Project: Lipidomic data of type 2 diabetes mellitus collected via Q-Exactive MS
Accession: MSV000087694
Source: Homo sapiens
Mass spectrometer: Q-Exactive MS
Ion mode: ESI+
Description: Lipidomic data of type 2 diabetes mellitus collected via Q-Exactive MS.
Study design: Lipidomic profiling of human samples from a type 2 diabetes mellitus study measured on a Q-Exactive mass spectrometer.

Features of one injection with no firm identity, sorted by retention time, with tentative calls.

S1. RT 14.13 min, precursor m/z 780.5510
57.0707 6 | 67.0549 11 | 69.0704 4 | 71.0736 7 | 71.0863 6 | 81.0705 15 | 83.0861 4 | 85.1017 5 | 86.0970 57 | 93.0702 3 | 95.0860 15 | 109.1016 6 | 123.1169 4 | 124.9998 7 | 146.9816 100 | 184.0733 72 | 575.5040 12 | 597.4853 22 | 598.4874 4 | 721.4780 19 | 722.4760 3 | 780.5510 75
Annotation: Probably PC 34:2, C42H80NO8P, as [M+Na]+. This ion alone may not settle the call.
Annotated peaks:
- 57.0707 = C4H9+
- 67.0549 = C5H7+
- 71.0863 = C5H11+
- 81.0705 = C6H9+
- 83.0861 = C6H11+
- 85.1017 = C6H13+
- 86.0970 = C5H12N+
- 95.0860 = C7H11+
- 109.1016 = C8H13+
- 146.9816 = C2H5NaO4P+
- 597.4853 = C37H66NaO4+
- 721.4780 = C39H71NaO8P+ (C3H9N lost)
- 780.5510 = C42H80NNaO8P+ (precursor)

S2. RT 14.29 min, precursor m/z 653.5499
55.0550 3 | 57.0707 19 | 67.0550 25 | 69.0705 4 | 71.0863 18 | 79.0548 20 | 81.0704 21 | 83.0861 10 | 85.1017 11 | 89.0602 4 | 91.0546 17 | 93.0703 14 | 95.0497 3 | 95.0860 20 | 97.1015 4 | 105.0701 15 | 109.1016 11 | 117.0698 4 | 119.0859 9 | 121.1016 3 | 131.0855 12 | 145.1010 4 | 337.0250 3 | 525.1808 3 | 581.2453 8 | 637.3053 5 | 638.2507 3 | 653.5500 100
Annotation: Likely formula C43H74O5 ([M+H-H2O]+, ion C43H73O4+). Likely class: Glycerolipids.
Annotated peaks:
- 55.0550 = C4H7+
- 57.0707 = C4H9+
- 67.0550 = C5H7+
- 69.0705 = C5H9+
- 71.0863 = C5H11+
- 79.0548 = C6H7+
- 81.0704 = C6H9+
- 83.0861 = C6H11+
- 85.1017 = C6H13+
- 91.0546 = C7H7+
- 93.0703 = C7H9+
- 95.0497 = C6H7O+
- 95.0860 = C7H11+
- 97.1015 = C7H13+
- 105.0701 = C8H9+
- 109.1016 = C8H13+
- 117.0698 = C9H9+
- 119.0859 = C9H11+
- 121.1016 = C9H13+
- 131.0855 = C10H11+
- 145.1010 = C11H13+
- 653.5500 = C43H73O4+ (precursor)

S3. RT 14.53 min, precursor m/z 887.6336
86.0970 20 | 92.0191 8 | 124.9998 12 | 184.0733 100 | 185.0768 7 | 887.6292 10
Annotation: Probably PC 44:8, C52H88NO8P, as [M+H]+. What was isolated is the M+1 isotope of that ion.
